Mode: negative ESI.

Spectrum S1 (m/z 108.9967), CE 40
108.9967 286 precursor
94.9808 163 CH3O3S- loss of CH2
76.9703 999 CHO2S- loss of CH4O
Call: Ion C2H5O3S-, likely [M-H]- of C2H6O3S; structure open. This scan alone may not settle the call. Confidence 0.78. RT = 13.6 min.
Ranked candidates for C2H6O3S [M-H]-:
C=S(=O)(O)OC (18%)
Methyl methanesulfonate, COS(C)(=O)=O (3%)
other (79%)

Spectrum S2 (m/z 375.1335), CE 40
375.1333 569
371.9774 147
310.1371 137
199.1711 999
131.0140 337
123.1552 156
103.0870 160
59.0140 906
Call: Tentative formulas, best first: C15H24N2O7P-, score 0.48. RT = 13.6 min

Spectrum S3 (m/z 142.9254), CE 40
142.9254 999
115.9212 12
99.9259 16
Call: Best ion formula, uncertain: C3BrN2-. RT = 13.6 min

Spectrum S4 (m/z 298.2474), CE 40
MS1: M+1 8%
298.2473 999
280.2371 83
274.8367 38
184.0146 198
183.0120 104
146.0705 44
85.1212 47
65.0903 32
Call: The ion is C18H33O3-. The selected precursor is its M+1 isotope peak. RT = 13.6 min

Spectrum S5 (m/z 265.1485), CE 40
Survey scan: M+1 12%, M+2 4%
265.1487 899 precursor
96.9604 999 HO4S-
Call: [M-H]- of C12H26O4S; probably Dodecyl sulfate, CCCCCCCCCCCCOS(=O)(=O)O or a near isomer. Class: Organic sulfuric acids and derivatives. Confidence 0.79. RT = 13.6 min.
Ranked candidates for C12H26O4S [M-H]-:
Dodecyl sulfate, CCCCCCCCCCCCOS(=O)(=O)O (79%)
other (21%)

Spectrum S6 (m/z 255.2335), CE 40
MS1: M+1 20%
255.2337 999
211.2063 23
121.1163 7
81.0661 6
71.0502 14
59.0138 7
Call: The ion is C16H31O2-. This scan alone may not settle the call. RT = 13.7 min

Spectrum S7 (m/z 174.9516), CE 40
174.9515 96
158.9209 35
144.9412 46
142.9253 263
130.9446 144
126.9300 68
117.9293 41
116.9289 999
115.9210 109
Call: Likely inorganic or metal-containing ion. Confidence 0.80. RT = 13.6 min

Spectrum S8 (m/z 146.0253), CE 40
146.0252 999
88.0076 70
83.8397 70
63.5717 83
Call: Best ion formula, uncertain: C8H4NO2-. This scan alone may not settle the call. RT = 13.6 min

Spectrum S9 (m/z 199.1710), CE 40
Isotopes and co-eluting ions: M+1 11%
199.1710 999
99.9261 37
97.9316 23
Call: The ion is C12H23O2-. RT = 13.6 min

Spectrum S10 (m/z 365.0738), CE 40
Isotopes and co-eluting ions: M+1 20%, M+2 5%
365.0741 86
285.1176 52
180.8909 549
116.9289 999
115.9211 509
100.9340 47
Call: Likely inorganic or metal-containing ion. Confidence 0.80. RT = 13.6 min

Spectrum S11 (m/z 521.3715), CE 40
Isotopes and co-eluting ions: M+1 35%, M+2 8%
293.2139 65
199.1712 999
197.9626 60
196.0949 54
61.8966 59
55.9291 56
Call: Tentative formulas, best first: C28H49N4O5-, score 0.13. RT = 13.6 min

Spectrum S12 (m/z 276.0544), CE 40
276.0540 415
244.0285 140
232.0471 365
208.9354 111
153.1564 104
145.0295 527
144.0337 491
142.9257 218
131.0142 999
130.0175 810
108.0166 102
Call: Tentative formulas, best first: C13H11ClN3O2-, score 0.14. Mass differences fit CH4O to 244.0285. RT = 13.6 min

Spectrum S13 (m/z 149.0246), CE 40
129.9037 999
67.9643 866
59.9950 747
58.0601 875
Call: Best ion formula, uncertain: C8H5O3-. Some main peaks are unassigned, so the spectrum may be mixed. RT = 13.6 min

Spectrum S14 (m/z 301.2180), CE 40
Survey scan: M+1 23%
301.2177 999 precursor
257.2288 587 C19H29- loss of CO2
203.1808 214 C15H23- loss of C5H6O2
200.8516 143
199.8519 342
149.1305 63
137.9772 49
78.9590 59
59.0140 250 C2H3O2-
Call: Tentatively the lipid FA 20:5 (C20H30O2, [M-H]-). Confidence 0.57. RT = 13.6 min

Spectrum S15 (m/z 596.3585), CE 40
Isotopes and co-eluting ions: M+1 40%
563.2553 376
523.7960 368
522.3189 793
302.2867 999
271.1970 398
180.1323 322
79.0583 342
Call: Best ion formula, uncertain: C28H55NO10P-. This scan alone may not settle the call. Some main peaks are unassigned, so the spectrum may be mixed. RT = 13.6 min

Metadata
Organism: Mus musculus
Acquired on: Thermo Q Exactive HF hybrid Orbitrap
Strain: C57 (wild-type control for Shank3b)
Material: anterior cingulate cortex
Genotype: wild type
Run details: sample source: Anterior Cingulate Cortex; chromatography: Reversed phase; Thermo Hypersil GOLD aQ (100 x 2.1mm,1.9um)
Dataset: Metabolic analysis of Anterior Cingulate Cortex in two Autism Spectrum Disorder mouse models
